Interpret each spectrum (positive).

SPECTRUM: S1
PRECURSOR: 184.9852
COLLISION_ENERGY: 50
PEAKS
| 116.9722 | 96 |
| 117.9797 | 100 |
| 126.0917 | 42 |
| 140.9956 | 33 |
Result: Likely inorganic or metal-containing ion. Eluted at 7.1 min.

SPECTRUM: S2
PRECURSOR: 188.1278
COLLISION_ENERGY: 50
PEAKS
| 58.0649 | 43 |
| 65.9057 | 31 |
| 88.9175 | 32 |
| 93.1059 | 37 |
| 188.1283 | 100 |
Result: C9H18NO3+; most likely C9H17NO3 as [M+H]+. No structure assigned. Eluted at 7.1 min.

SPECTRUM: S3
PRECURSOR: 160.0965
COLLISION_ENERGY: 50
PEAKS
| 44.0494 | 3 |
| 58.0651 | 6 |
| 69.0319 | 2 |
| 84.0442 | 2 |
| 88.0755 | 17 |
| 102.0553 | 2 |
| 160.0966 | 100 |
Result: Likely Betonicine, C[N+]1(C)CC(O)CC1C(=O)[O-] (C7H13NO3, [M+H]+). Eluted at 7.1 min.
Chance of each structure: Betonicine, C[N+]1(C)CC(O)CC1C(=O)[O-] as [M+H]+ (0.85); 4-methyl-1,4-oxazepane-6-carboxylic acid, CN1CCOCC(C(=O)O)C1 as [M+H]+ (0.05); 4-hydroxy-1,1-dimethyl-3-pyrrolidin-1-iumcarboxylic acid, C[N+]1(C)CC(O)C(C(=O)O)C1 as [M]+ (0.04); something else (0.06)
Fragment ions: 44.0494 C2H6N+; 58.0651 C3H8N+ dimethyliminium; 84.0442 C4H6NO+; 88.0755 C4H10NO+; 102.0553 C4H8NO2+; 160.0966 C7H14NO3+ precursor

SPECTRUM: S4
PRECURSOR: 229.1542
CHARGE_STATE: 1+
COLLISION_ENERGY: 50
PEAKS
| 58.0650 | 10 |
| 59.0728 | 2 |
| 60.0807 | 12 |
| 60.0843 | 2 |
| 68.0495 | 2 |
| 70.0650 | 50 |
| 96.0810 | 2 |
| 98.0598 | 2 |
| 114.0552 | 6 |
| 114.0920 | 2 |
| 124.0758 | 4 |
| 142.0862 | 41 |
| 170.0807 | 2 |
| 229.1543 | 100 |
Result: [M]+ of C11H21N2O3; best candidate, uncertain: Tmap, CC(C(=O)N1CCCC1C(=O)[O-])[N+](C)(C)C. Likely class: Carboxylic acids and derivatives. Eluted at 7.0 min.
Chance of each structure for C11H20N2O3 [M]+: Tmap, CC(C(=O)N1CCCC1C(=O)[O-])[N+](C)(C)C (0.70); something else (0.30)
Fragment ions: 58.0650 C3H8N+; 60.0807 C3H10N+; 70.0650 C4H8N+; 96.0810 C6H10N+; 114.0552 C5H8NO2+; 114.0920 C6H12NO+; 124.0758 C7H10NO+; 142.0862 C7H12NO2+; 229.1543 C11H21N2O3+ precursor

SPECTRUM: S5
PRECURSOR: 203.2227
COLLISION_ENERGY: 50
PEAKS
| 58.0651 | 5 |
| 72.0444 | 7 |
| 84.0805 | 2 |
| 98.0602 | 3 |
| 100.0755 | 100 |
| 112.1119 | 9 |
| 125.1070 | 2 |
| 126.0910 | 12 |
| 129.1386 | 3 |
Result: Ion formula probably C10H27N4+. The spectrum may be mixed. Eluted at 7.1 min.

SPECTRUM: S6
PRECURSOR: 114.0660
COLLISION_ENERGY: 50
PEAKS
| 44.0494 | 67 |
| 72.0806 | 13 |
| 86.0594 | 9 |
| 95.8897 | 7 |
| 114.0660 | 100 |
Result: C4H8N3O+; most likely C4H7N3O as [M+H]+. No structure assigned. Eluted at 7.1 min.
Chance of each structure for C4H7N3O [M+H]+: Creatinine, CN1CC(=O)NC1=N (0.36); something else (0.64)
Fragment ions: 44.0494 C2H6N+; 114.0660 C4H8N3O+ precursor

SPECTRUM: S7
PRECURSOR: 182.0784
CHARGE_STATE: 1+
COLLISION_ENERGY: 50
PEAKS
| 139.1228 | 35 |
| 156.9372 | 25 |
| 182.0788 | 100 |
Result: Ion formula probably C7H13NNaO3+. This scan alone may not settle the call. Eluted at 7.0 min.

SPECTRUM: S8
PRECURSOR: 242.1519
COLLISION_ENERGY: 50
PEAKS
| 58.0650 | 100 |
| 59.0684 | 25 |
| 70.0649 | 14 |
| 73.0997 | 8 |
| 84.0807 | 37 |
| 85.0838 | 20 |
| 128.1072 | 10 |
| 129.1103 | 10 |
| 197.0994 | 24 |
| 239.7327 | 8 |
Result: Fragments with one fitting formula: 128.1072 C7H14NO+, 84.0807 C5H10N+, 70.0649 C4H8N+, 58.0650 C3H8N+. Possible markers: 84.0807 (lysine or pipecolate immonium). The spectrum may be mixed. Eluted at 7.1 min.

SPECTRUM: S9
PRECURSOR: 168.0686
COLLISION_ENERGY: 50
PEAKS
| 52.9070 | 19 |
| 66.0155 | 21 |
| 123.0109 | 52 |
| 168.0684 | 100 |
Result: Ion formula C5H14NO3S+; adduct and structure open. This scan alone may not settle the call. Eluted at 7.1 min.
Fragment ions: 123.0109 C3H7O3S+; 168.0684 C5H14NO3S+ precursor

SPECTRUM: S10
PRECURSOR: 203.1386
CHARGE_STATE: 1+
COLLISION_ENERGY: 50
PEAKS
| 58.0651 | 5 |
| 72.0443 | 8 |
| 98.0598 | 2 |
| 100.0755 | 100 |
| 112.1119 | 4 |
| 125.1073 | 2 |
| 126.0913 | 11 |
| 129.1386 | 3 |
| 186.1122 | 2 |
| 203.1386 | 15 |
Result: [M+H]+ of C9H18N2O3; best candidate, uncertain: N-Acetylisoputreanine, CC(=O)NCCCNCCCC(=O)O. Eluted at 7.1 min.
Chance of each structure for C9H18N2O3 [M+H]+: N-Acetylisoputreanine, CC(=O)NCCCNCCCC(=O)O (0.68); something else (0.32)
Fragment ions: 58.0651 C3H8N+; 72.0443 C3H6NO+; 100.0755 C5H10NO+; 112.1119 C7H14N+; 126.0913 C7H12NO+; 203.1386 C9H19N2O3+ precursor

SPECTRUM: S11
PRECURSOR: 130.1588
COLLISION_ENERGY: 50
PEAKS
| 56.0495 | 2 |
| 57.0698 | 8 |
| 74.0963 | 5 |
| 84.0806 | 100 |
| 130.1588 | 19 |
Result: Ion formula probably C8H20N+. Much of the strong signal is not assigned to this ion. The spectrum may be mixed. Eluted at 7.1 min.

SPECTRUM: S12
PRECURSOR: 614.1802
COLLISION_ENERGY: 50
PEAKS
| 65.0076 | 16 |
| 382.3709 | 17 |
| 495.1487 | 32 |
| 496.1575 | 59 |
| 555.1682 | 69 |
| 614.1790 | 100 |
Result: Unknown. Eluted at 7.1 min.

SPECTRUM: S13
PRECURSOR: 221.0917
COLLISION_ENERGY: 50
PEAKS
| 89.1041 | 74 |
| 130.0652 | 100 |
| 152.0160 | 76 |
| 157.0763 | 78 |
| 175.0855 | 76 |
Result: C11H13N2O3+; most likely C11H12N2O3 as [M+H]+. No structure assigned. Eluted at 7.1 min.
Chance of each structure for C11H12N2O3 [M+H]+: 2-(N-hydroxyamino)-3-(1H-indol-3-yl)propanoic acid, O=C(O)C(Cc1c[nH]c2ccccc12)NO (0.28); CCC(O)c1cc2nccc(C(=O)O)c2[nH]1 (0.11); something else (0.61)
Fragment ions: 130.0652 C9H8N+; 157.0763 C10H9N2+; 175.0855 C10H11N2O+

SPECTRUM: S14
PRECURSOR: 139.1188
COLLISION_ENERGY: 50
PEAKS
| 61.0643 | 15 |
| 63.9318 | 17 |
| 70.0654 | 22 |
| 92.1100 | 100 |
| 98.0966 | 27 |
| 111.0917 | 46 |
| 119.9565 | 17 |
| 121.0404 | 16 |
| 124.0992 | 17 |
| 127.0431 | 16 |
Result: No annotation. The spectrum may be mixed. Eluted at 7.1 min.

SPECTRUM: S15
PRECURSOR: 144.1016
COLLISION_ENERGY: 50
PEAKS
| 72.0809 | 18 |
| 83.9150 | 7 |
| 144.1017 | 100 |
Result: Ion formula C7H14NO2+; adduct and structure open. This scan alone may not settle the call. The spectrum may be mixed. Eluted at 7.1 min.
Fragment ions: 72.0809 C4H10N+; 144.1017 C7H14NO2+ precursor

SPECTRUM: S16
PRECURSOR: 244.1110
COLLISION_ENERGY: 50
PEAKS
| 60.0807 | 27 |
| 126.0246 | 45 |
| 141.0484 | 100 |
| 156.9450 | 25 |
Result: Likely S-methyl-ergothioneine, CSc1ncc(CC(C(=O)[O-])[N+](C)(C)C)[nH]1 (C10H17N3O2S, [M+H]+). Likely class: Carboxylic acids and derivatives. Eluted at 7.1 min.
Chance of each structure for C10H17N3O2S [M+H]+: S-methyl-ergothioneine, CSc1ncc(CC(C(=O)[O-])[N+](C)(C)C)[nH]1 (0.79); something else (0.21)
Fragment ions: 60.0807 C3H10N+ protonated trimethylamine; 126.0246 C5H6N2S+•; 141.0484 C6H9N2S+

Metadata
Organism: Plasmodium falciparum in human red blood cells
Instrument: Thermo Orbitrap Exploris 240
Time: 12 h
Material: red blood cells
Treatment: vehicle (DMSO)
Health: infected
Strain: PfD7-GFP
Run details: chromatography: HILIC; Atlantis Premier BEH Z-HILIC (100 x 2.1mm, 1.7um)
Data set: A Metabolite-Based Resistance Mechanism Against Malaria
